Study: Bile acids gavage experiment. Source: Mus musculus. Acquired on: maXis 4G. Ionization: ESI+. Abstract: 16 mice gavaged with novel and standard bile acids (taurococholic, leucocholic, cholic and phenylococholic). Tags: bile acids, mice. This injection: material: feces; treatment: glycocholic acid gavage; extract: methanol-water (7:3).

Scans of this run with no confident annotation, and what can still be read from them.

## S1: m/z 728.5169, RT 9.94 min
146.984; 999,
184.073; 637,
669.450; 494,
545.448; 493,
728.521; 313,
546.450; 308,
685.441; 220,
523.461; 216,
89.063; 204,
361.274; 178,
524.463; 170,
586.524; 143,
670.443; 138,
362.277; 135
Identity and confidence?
Tentatively the lipid PC 32:3 (C40H74NO8P, [M+H]+). (p = 0.58).
Fragment ions: 146.984: C4H4O4P+; 184.073: C5H15NO4P+; 361.274: C23H37O3+; 669.450: C37H66O8P+ (C3H9N lost); 670.443: C36H65NO8P+ (C4H10 lost); 728.521: C40H75NO8P+ (precursor)

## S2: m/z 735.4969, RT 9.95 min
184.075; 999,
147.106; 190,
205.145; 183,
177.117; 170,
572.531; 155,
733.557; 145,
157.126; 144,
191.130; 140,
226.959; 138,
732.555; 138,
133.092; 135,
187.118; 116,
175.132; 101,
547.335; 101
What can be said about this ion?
No formula scored well. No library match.

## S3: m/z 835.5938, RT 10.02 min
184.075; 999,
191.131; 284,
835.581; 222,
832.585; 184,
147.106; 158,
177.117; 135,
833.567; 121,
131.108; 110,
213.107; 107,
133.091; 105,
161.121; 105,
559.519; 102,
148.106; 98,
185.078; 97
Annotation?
Best ion formula, uncertain: C47H84N2O8P+.
Fragment ions: 131.108: C7H15O2+

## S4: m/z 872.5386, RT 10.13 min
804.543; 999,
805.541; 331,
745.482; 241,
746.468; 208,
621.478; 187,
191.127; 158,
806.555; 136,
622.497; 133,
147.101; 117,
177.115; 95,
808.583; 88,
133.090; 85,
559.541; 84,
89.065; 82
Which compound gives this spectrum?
Best ion formula, uncertain: C47H80NNaO10P+. Another ion of the same compound would help confirm this. (p = 0.58).
Fragment ions: 147.101: C7H15O3+; 191.127: C9H19O4+

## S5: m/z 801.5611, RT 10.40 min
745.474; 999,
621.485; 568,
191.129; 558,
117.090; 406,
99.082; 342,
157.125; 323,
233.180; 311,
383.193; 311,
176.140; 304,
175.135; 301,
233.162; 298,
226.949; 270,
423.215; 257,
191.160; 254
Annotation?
Best ion formula, uncertain: C44H82O10P+. Another ion of the same compound would help confirm this.

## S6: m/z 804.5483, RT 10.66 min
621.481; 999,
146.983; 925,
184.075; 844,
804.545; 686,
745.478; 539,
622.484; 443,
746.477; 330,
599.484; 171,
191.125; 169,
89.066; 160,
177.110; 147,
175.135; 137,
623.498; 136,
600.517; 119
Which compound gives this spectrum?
Precursor loses C3H9N to 745.478. No formula scored well. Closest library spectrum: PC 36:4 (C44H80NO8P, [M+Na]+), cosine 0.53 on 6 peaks; too weak to name it.

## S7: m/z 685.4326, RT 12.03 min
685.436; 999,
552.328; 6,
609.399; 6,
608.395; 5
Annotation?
The ion is C42H63NaO4P+. Another ion of the same compound would help confirm this.

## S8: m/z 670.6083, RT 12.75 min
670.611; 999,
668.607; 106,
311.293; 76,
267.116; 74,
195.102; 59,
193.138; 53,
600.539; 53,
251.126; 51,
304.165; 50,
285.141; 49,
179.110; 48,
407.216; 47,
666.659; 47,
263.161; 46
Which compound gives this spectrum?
The ion is C42H81NNaO3+. Another ion of the same compound would help confirm this.

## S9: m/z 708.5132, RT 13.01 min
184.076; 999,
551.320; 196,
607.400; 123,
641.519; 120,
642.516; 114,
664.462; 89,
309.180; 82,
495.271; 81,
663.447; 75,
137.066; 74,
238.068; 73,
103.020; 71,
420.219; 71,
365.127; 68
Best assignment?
C37H75NO9P+; most likely C37H74NO9P as [M+H]+. No structure assigned. Class: Glycerophospholipids. (p = 0.71).
Chance of each structure for C37H75NO9P [M]+: CCCCCCCCCCCCCCCC(=O)OCC(COP(=O)(O)OCC[N+](C)(C)C)OC(=O)CCCCCCCCCCCOC 14%; something else 86%
Fragment ions: 184.076: C12H10NO+; 495.271: C23H44O9P+; 607.400: C31H60O9P+

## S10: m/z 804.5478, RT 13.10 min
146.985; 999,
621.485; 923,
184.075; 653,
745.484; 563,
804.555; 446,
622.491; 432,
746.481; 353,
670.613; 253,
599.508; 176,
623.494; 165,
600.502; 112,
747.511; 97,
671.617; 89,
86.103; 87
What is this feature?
C44H80NNaO8P+; most likely C44H80NO8P as [M+Na]+. No structure assigned. (p = 0.79).
Fragment ions: 146.985: C4H4O4P+; 184.075: C12H10NO+; 600.502: C38H66NO4+; 745.484: C41H71NaO8P+ (C3H9N lost); 746.481: C41H72NaO8P+•; 804.555: C44H80NNaO8P+ (precursor)

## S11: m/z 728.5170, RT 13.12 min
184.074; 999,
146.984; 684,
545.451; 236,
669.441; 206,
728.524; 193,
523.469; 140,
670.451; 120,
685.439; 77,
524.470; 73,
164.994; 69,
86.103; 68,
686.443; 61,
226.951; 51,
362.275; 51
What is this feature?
C40H75NO8P+; most likely C40H74NO8P as [M+H]+. No structure assigned. (p = 0.86).
Fragment ions: 146.984: C4H4O4P+; 164.994: C4H6O5P+; 184.074: C5H15NO4P+; 524.470: C32H62NO4+; 670.451: C36H65NO8P+ (C4H10 lost); 728.524: C40H75NO8P+ (precursor)

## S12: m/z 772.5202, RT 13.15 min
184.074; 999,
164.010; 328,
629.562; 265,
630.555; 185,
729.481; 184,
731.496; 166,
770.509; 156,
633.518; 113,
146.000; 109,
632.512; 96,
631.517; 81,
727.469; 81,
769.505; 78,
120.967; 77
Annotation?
Best ion formula, uncertain: C43H76NNaO7P+. Another ion of the same compound would help confirm this. (p = 0.90).
Fragment ions: 146.000: C4H5NO3P+; 631.517: C38H73NaO3P+; 632.512: C37H72NNaO3P+; 727.469: C41H69NaO7P+ (C2H7N lost); 729.481: C41H71NaO7P+ (C2H5N lost); 731.496: C41H73NaO7P+ (C2H3N lost)

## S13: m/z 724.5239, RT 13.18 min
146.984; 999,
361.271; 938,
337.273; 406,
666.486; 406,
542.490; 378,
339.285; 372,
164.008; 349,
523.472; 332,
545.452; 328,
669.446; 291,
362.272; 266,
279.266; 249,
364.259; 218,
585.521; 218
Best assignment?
Best ion formula, uncertain: C39H76NNaO7P+. (p = 0.66).
Fragment ions: 146.984: C4H4O4P+; 164.008: C2H8NNaO4P+; 279.266: C17H36NaO+; 339.285: C19H40NaO3+; 545.452: C33H62NaO4+; 585.521: C37H70NaO3+

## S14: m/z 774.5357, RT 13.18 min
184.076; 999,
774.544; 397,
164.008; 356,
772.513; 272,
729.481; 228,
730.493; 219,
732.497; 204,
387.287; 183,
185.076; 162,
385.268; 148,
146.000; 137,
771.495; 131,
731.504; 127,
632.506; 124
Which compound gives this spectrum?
Best ion formula, uncertain: C45H77NO7P+. This scan alone may not settle the call. (p = 0.73).
Fragment ions: 146.000: C4H5NO3P+; 184.076: C12H10NO+; 729.481: C43H70O7P+ (C2H7N lost); 730.493: C43H71O7P+•; 731.504: C43H72O7P+ (C2H5N lost); 732.497: C42H71NO7P+ (C3H6 lost); 774.544: C45H77NO7P+ (precursor)

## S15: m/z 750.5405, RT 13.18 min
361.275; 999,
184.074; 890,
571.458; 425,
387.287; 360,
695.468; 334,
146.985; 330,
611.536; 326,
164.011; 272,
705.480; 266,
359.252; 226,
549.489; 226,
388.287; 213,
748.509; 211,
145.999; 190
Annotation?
Best ion formula, uncertain: C43H77NO7P+. (p = 0.58).
Fragment ions: 145.999: C4H5NO3P+; 146.985: C4H4O4P+; 164.011: C4H7NO4P+; 184.074: C5H15NO4P+; 361.275: C23H37O3+; 388.287: C24H38NO3+; 549.489: C35H65O4+

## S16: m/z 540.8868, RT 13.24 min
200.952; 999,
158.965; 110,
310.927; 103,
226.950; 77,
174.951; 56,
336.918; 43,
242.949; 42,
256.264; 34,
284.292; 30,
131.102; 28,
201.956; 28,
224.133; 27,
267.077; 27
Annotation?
Likely inorganic or metal-containing ion. (p = 0.80)

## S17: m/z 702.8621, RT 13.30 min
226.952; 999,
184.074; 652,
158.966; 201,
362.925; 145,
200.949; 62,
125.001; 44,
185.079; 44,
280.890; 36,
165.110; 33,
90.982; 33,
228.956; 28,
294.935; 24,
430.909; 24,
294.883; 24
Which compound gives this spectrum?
Reads as salt cluster ion (C10H6O16F6Na9+). This scan alone may not settle the call. (p = 0.89)
